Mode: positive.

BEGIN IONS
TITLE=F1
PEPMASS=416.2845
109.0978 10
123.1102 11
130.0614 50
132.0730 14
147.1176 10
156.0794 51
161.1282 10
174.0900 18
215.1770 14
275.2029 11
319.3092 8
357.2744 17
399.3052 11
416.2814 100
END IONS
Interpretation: Small ions: 156.0794 C11H10N+. RT = 374 s

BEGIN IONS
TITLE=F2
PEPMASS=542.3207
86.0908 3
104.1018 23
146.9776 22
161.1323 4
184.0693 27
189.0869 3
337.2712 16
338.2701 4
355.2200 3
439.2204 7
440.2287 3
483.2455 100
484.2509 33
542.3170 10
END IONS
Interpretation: C26H50NNaO7P+; most likely C26H50NO7P as [M+Na]+. No structure assigned. Likely class: Glycerophospholipids. RT = 388 s.
Peak formulas, by exact mass: m/z 542.3170 C26H50NNaO7P+ (precursor); m/z 483.2455 C23H41NaO7P+ (loss of C3H9N); m/z 337.2712 C21H37O3+

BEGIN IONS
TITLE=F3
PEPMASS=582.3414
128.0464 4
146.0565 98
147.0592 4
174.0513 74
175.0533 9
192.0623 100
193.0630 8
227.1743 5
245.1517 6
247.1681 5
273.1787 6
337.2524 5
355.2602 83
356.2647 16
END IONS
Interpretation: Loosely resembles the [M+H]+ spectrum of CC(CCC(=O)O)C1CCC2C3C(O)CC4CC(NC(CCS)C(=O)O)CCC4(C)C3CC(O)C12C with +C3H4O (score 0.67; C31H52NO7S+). RT = 384 s

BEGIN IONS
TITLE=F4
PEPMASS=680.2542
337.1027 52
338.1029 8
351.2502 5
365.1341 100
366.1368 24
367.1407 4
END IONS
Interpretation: Candidate ion formulas, none certain: C32H42NO15+ (score 0.33, explains 93%). RT = 419 s

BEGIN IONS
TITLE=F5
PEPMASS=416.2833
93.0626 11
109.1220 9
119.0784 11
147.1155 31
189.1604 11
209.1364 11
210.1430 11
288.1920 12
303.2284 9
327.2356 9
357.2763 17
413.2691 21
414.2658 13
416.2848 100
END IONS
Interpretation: Small ions: 147.1155 C11H15+. RT = 378 s

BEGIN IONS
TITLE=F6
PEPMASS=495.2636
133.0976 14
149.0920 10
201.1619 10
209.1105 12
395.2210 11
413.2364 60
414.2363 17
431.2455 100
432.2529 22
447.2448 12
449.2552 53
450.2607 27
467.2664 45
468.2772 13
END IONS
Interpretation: Neutral losses: CO to 467.2664, CH2O2 to 449.2552, CH2O2 + H2O to 431.2455. Candidate ion formulas, none certain: C20H39N4O10+ (score 0.14, explains 80%). RT = 347 s

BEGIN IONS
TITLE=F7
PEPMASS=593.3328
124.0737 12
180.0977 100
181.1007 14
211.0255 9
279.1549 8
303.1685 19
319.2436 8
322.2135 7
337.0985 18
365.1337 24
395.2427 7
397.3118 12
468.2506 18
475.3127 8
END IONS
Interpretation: C33H45N4O6+; most likely C33H44N4O6 as [M+H]+. No structure assigned. Likely class: Tetrapyrroles and derivatives. RT = 325 s.
Peak formulas, by exact mass: m/z 468.2506 C31H34NO3+; m/z 395.2427 C28H31N2+; m/z 365.1337 C22H21O5+; m/z 322.2135 C22H28NO+; m/z 303.1685 C17H23N2O3+; m/z 279.1549 C16H23O4+; m/z 124.0737 C7H10NO+
Structure candidates for C33H44N4O6 [M+H]+, most likely first: Urobilinogen, CCC1=C(C)C(Cc2[nH]c(Cc3[nH]c(CC4NC(=O)C(C)=C4CC)c(C)c3CCC(=O)O)c(CCC(=O)O)c2C)NC1=O (0.46); CCC1=C(C)C(Cc2[nH]c(Cc3[nH]c(CC4NC(=O)C(CC)=C4C)c(C)c3CCC(=O)O)c(CCC(=O)O)c2C)NC1=O (0.03); something else (0.51)

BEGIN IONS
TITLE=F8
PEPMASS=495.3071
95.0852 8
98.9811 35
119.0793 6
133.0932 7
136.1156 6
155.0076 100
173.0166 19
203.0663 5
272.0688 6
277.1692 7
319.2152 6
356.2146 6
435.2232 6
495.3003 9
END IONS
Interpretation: Ion formula probably C24H48O8P+. A better scan would help confirm this. RT = 424 s.
Peak formulas, by exact mass: m/z 495.3003 C24H48O8P+ (precursor); m/z 203.0663 C5H16O6P+; m/z 155.0076 C3H8O5P+; m/z 95.0852 C7H11+

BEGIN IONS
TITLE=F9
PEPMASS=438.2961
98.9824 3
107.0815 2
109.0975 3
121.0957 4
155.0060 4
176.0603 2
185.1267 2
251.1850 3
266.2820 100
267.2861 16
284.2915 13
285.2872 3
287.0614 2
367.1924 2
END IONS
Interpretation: Probably LPE O-16:1, C21H44NO6P, as [M+H]+. A better scan would help confirm this. RT = 410 s.
Peak formulas, by exact mass: m/z 284.2915 C18H38NO+; m/z 266.2820 C18H36N+

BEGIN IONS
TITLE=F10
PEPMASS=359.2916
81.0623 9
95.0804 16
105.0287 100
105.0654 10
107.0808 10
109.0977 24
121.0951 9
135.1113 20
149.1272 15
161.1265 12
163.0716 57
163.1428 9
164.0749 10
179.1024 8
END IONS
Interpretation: Ion formula probably C24H39O2+. Some main peaks are unassigned, so the spectrum may be mixed. RT = 432 s

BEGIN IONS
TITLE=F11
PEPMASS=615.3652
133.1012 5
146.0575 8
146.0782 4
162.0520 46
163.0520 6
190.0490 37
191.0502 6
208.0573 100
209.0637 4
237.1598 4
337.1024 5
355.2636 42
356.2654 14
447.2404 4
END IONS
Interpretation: Ion formula probably C34H51N2O8+. Likely class: Steroids and steroid derivatives. RT = 365 s.
Peak formulas, by exact mass: m/z 337.1024 C20H17O5+; m/z 237.1598 C18H21+; m/z 209.0637 C7H13O7+; m/z 208.0573 C10H10NO4+; m/z 190.0490 C10H8NO3+; m/z 163.0520 C13H7+; m/z 162.0520 C9H8NO2+; m/z 146.0575 C9H8NO+

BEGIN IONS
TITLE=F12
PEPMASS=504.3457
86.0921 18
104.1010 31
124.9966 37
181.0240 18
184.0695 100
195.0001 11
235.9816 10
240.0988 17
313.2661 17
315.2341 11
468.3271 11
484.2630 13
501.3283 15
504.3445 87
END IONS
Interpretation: No annotation. RT = 399 s

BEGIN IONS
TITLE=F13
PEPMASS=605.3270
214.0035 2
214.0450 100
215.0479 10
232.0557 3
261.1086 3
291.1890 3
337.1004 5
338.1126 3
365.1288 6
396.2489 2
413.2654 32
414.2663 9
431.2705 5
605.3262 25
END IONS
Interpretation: Ion formula probably C29H51NO10P+. The selected precursor is its M+1 isotope peak. RT = 386 s

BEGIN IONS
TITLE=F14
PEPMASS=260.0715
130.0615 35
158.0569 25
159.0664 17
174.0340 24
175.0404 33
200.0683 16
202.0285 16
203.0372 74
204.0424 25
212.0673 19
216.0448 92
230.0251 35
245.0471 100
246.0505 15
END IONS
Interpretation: C14H14NO2S+; most likely C14H13NO2S as [M+H]+. No structure assigned. RT = 380 s.
Peak formulas, by exact mass: m/z 245.0471 C13H11NO2S+•; m/z 230.0251 C12H8NO2S+ (loss of C2H6); m/z 216.0448 C12H10NOS+ (loss of C2H4O); m/z 212.0673 C13H10NO2+ (loss of CH4S); m/z 203.0372 C11H9NOS+•; m/z 202.0285 C11H8NOS+ (loss of C3H6O); m/z 200.0683 C12H10NO2+ (loss of C2H4S); m/z 159.0664 C10H9NO+•

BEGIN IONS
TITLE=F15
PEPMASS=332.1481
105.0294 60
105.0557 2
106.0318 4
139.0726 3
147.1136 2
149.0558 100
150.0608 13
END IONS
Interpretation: Composition C18H22NO5+; not identified further. Another ion of the same compound would help confirm this. Some main peaks are unassigned, so the spectrum may be mixed. RT = 354 s

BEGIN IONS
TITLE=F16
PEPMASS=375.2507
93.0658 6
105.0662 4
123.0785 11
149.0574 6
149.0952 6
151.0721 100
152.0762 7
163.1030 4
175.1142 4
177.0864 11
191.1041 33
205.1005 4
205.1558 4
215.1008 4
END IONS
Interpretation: Ion formula probably C23H35O4+. A better scan would help confirm this. Some main peaks are unassigned, so the spectrum may be mixed. RT = 423 s

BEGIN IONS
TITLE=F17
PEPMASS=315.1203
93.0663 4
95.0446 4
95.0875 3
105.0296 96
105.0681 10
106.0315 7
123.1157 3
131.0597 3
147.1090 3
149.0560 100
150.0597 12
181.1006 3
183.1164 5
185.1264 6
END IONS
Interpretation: Composition C18H19O5+; not identified further. A better scan would help confirm this. Some main peaks are unassigned, so the spectrum may be mixed. RT = 356 s

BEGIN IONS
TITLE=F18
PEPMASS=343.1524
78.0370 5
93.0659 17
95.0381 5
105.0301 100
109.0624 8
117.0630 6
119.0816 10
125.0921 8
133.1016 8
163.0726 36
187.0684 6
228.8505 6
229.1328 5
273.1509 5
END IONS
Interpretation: Composition C20H23O5+; not identified further. Some main peaks are unassigned, so the spectrum may be mixed. RT = 410 s

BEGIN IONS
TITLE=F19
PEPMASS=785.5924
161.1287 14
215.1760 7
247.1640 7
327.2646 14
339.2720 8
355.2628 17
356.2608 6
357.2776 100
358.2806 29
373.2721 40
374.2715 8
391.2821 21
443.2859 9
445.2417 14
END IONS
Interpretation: Composition C48H81O8+; not identified further. A better scan would help confirm this. RT = 340 s

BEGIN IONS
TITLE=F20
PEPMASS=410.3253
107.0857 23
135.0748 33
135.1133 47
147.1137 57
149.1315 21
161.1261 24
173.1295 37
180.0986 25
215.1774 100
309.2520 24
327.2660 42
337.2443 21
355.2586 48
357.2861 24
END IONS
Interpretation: Composition C24H44NO4+; not identified further. A better scan would help confirm this. Some main peaks are unassigned, so the spectrum may be mixed. RT = 339 s

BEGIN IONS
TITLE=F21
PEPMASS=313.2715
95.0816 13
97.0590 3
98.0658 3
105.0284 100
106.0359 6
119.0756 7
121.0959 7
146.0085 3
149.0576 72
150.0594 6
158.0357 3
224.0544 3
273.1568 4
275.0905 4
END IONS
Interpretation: Ion formula probably C19H37O3+. May be an in-source fragment. Some main peaks are unassigned, so the spectrum may be mixed. RT = 391 s

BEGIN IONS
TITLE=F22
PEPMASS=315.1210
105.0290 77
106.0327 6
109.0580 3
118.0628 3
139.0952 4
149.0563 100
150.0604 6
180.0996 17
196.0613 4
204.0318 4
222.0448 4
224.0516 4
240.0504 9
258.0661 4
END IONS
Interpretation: Composition C18H19O5+; not identified further. A better scan would help confirm this. Some main peaks are unassigned, so the spectrum may be mixed. RT = 339 s

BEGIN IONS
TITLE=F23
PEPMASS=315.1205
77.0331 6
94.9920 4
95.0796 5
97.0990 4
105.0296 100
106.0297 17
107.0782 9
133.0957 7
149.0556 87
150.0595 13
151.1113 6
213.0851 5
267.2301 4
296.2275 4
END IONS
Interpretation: Composition C18H19O5+; not identified further. Some main peaks are unassigned, so the spectrum may be mixed. RT = 420 s

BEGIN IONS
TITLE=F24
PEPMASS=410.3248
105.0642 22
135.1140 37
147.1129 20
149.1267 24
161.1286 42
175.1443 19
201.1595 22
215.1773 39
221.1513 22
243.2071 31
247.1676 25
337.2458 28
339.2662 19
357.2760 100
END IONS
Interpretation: Composition C24H44NO4+; not identified further. A better scan would help confirm this. Some main peaks are unassigned, so the spectrum may be mixed. RT = 381 s

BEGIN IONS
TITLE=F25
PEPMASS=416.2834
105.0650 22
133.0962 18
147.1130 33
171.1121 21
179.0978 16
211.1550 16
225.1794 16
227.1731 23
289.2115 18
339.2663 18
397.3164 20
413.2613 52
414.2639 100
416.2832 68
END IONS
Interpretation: Unknown. RT = 379 s

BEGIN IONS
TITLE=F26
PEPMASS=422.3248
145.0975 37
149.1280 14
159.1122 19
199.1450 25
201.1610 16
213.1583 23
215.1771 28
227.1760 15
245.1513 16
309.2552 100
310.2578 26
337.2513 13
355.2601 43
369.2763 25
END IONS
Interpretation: [M+NH4]+ of C25H40O4; a weak lead is methyl (3alpha)-3-hydroxy-12-oxocholan-24-oate, COC(=O)CCC(C)C1CCC2C3CCC4CC(O)CCC4(C)C3CC(=O)C12C or something close to it. Another ion of the same compound would help confirm this. RT = 414 s.
Peak formulas, by exact mass: m/z 369.2763 C25H37O2+ (loss of 2 H2O + NH3); m/z 355.2601 C24H35O2+ (loss of CH9NO2); m/z 309.2552 C23H33+; m/z 227.1760 C17H23+; m/z 215.1771 C16H23+; m/z 201.1610 C15H21+; m/z 199.1450 C15H19+

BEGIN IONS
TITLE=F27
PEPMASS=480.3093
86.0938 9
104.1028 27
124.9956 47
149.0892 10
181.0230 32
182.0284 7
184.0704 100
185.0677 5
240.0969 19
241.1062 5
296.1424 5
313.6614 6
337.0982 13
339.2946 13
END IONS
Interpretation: Ion formula probably C23H47NO7P+. Likely class: Glycerophospholipids. RT = 412 s.
Peak formulas, by exact mass: m/z 240.0969 C8H19NO5P+; m/z 184.0704 C5H15NO4P+; m/z 181.0230 C5H10O5P+

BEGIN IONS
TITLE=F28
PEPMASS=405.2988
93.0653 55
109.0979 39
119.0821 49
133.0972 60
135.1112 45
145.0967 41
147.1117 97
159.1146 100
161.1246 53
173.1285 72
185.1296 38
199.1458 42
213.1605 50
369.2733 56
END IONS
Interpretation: Composition C25H41O4+; not identified further. A better scan would help confirm this. Some main peaks are unassigned, so the spectrum may be mixed. RT = 346 s

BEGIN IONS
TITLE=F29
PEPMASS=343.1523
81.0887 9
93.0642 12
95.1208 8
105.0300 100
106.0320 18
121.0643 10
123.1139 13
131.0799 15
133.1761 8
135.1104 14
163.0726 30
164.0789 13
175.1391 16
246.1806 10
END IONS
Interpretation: Ion formula probably C20H23O5+. Some main peaks are unassigned, so the spectrum may be mixed. RT = 409 s

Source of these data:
Source: Mus musculus
Mass spectrometer: maXis
Preparation in this study: Feces extracted overnight in 70:30 methanol-water, homogenized; C18 HPLC or UPLC with water-acetonitrile 0.1% formic acid gradient; Bruker maXis qTOF, positive-ion data-dependent MS/MS.
Strain: C57BL/6NHsd
Material: feces
Data set: Letrozole Treated Mice Fecal Metabolome
Accession: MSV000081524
